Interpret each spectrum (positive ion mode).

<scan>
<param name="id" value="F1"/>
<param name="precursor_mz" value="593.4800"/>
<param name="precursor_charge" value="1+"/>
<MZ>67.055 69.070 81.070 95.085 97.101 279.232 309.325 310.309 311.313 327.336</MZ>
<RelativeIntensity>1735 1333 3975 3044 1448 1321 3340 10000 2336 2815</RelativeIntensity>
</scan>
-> Ion formula probably C36H65O6+. Confidence 0.50. Eluted at 351 s.
Assigned peaks: 67.055: C5H7+; 69.070: C5H9+; 81.070: C6H9+; 95.085: C7H11+; 97.101: C7H13+; 279.232: C18H31O2+

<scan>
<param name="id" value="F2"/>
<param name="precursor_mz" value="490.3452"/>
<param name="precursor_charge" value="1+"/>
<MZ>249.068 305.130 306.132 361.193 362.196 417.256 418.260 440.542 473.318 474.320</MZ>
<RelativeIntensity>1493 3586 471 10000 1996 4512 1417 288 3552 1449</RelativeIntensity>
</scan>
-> Ion formula probably C29H49NO3P+. Class: Benzene and substituted derivatives. This scan alone may not settle the call. Confidence 0.76. Eluted at 358 s.
Assigned peaks: 249.068: C13H14O3P+; 305.130: C17H22O3P+; 361.193: C21H30O3P+; 417.256: C25H38O3P+; 473.318: C29H46O3P+
Ranked candidates for C29H45O3P [M+NH4]+: bis(2,4-ditert-butylphenyl) methyl phosphite, COP(Oc1ccc(C(C)(C)C)cc1C(C)(C)C)Oc1ccc(C(C)(C)C)cc1C(C)(C)C 29%; CC(C)(C)c1ccc(OP(C)(=O)Oc2ccc(C(C)(C)C)cc2C(C)(C)C)c(C(C)(C)C)c1 8%; none of these 63%

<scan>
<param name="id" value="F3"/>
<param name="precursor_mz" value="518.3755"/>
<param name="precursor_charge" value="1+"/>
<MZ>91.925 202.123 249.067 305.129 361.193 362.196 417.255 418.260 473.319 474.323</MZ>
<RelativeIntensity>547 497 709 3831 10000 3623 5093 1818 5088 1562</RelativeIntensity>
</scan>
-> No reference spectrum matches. Candidate ion formulas, none certain: C31H53NO3P+ (71% of fragment height). Precursor loses C2H7N to 473.319. Eluted at 358 s.

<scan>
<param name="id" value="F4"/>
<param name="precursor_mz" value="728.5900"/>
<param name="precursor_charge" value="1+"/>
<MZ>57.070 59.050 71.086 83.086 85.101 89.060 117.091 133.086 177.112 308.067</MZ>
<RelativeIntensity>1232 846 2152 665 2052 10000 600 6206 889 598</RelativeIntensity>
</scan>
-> Tentatively CCCCCCCCCCCCCCCCCCOCCOCCOCCOCCOCCOCCOCCOCCOCCOCCO or a related isomer (C38H78O11, [M+NH4]+). Class: Organooxygen compounds. Confidence 0.67. Eluted at 367 s.
Assigned peaks: 57.070: C4H9+; 59.050: C3H7O+; 71.086: C5H11+; 83.086: C6H11+; 85.101: C6H13+; 117.091: C6H13O2+
Ranked candidates for C38H78O11 [M+NH4]+: CCCCCCCCCCCCCCCCCCOCCOCCOCCOCCOCCOCCOCCOCCOCCOCCO 67%; none of these 33%

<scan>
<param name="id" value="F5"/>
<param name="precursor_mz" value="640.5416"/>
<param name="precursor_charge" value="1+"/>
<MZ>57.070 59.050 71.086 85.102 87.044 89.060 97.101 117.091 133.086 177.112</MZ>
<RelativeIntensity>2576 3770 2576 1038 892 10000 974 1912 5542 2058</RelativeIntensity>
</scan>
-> Tentatively CCCCCCCCCCCCCCCCCCOCCOCCOCCOCCOCCOCCOCCOCCO or a related isomer (C34H70O9, [M+NH4]+). Class: Organooxygen compounds. Confidence 0.59. Eluted at 368 s.
Assigned peaks: 57.070: C4H9+; 59.050: C3H7O+; 71.086: C5H11+; 85.102: C6H13+; 87.044: C4H7O2+; 97.101: C7H13+; 117.091: C6H13O2+
Ranked candidates for C34H70O9 [M+NH4]+: CCCCCCCCCCCCCCCCCCOCCOCCOCCOCCOCCOCCOCCOCCO 59%; none of these 41%

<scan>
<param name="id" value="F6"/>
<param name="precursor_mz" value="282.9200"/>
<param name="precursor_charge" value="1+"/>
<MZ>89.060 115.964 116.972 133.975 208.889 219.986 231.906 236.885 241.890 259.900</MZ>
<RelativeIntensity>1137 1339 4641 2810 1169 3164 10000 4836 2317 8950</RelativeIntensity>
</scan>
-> Reads as inorganic or metal-containing ion. Confidence 0.80. Eluted at 385 s.

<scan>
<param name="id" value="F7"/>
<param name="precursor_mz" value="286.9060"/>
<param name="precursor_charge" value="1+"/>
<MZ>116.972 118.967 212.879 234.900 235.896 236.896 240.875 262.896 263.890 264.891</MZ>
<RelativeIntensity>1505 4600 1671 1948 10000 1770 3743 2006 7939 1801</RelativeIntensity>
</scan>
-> Reads as inorganic or metal-containing ion. Confidence 0.80. Eluted at 387 s.

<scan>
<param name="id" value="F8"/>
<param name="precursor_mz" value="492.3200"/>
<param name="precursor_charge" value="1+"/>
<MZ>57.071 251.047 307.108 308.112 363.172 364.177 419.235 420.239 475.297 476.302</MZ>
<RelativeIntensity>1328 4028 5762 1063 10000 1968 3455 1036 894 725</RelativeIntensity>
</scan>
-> Tentatively bis(2,4-ditert-butylphenyl) hydrogen phosphate, CC(C)(C)c1ccc(OP(=O)(O)Oc2ccc(C(C)(C)C)cc2C(C)(C)C)c(C(C)(C)C)c1 (C28H43O4P, [M+NH4]+). Class: Organic phosphoric acids and derivatives. Confidence 0.64. Eluted at 411 s.
Assigned peaks: 57.071: C4H9+; 251.047: C12H12O4P+; 307.108: C16H20O4P+; 363.172: C20H28O4P+; 419.235: C24H36O4P+; 475.297: C28H44O4P+
Ranked candidates for C28H43O4P [M+NH4]+: bis(2,4-ditert-butylphenyl) hydrogen phosphate, CC(C)(C)c1ccc(OP(=O)(O)Oc2ccc(C(C)(C)C)cc2C(C)(C)C)c(C(C)(C)C)c1 64%; bis(2,6-ditert-butylphenyl) hydrogen phosphate, CC(C)(C)c1cccc(C(C)(C)C)c1OP(=O)(O)Oc1c(C(C)(C)C)cccc1C(C)(C)C 4%; bis(3,5-ditert-butylphenyl) hydrogen phosphate, CC(C)(C)c1cc(OP(=O)(O)Oc2cc(C(C)(C)C)cc(C(C)(C)C)c2)cc(C(C)(C)C)c1 3%; none of these 29%

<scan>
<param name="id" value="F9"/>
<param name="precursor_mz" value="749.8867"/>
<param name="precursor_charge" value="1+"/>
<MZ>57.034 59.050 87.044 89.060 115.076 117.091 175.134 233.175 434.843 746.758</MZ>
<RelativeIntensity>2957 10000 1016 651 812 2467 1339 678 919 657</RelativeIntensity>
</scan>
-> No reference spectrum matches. Formula: undetermined. Fragments with one fitting formula: 89.060 C4H9O2+, 87.044 C4H7O2+, 59.050 C3H7O+, 57.034 C3H5O+. Eluted at 418 s.

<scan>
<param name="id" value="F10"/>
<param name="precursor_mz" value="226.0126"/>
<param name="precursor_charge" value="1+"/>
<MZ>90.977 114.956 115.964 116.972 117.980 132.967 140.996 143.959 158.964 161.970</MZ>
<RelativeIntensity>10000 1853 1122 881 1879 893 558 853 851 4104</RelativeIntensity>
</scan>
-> Reads as inorganic or metal-containing ion. Confidence 0.80. Eluted at 458 s.

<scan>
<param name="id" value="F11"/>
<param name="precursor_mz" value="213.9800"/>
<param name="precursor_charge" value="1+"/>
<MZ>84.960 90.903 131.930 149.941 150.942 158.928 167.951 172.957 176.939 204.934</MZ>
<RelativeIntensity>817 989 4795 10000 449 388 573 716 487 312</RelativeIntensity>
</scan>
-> Reads as inorganic or metal-containing ion. Confidence 0.80. Eluted at 466 s.

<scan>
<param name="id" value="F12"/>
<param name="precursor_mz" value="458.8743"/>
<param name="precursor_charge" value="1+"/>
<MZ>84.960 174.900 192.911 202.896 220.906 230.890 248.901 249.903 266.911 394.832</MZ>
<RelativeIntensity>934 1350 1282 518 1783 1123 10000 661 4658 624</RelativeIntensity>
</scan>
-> Reads as inorganic or metal-containing ion. Confidence 0.80. Eluted at 468 s.

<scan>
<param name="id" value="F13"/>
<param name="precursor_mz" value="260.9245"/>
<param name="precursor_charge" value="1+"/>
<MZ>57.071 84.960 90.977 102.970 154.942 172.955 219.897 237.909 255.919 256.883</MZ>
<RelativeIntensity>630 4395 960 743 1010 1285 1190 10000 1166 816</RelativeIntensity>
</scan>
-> Reads as inorganic or metal-containing ion. Confidence 0.80. Eluted at 471 s.

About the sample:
Source: Mus musculus
Mass spectrometer: Q Exactive
Preparation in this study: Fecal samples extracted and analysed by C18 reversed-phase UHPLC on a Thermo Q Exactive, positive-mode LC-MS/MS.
Sample: treatment: sleep disruption; latitude and longitude as deposited: 42.06 N, 87.67 W; material: feces; medium: regular chow diet; method: C18 RP UHPLC, Q Exactive, positive mode; time: day 4 of sleep disruption; strain: C57BL/6N
Data set: ONR MouseStudy
